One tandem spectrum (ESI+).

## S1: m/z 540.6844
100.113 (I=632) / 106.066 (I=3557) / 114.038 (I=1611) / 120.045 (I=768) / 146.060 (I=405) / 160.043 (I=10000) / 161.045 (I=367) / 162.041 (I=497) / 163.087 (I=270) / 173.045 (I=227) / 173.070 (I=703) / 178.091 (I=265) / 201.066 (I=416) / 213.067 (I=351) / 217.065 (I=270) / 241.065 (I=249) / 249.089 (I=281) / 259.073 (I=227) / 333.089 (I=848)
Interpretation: By mass alone: 106.066 C7H8N+, 100.113 C6H14N+. Observed at 444 s.

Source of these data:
Instrument: ESI-qQTOF Impact II
Study design: Streptomyces sp. BRA-346 was grown in four culture media (A1, TSB, TSBY, ISP2) to compare secondary metabolite production. Ethyl acetate extracts were analysed by UPLC-MS/MS, with medium-only controls and DMSO blanks. A1 was grown in two independent batches (C3 and C5).
This injection: run type: medium control; medium: A1; method: positive mode UPLC-MS/MS; extract: ethyl acetate crude extract
Project: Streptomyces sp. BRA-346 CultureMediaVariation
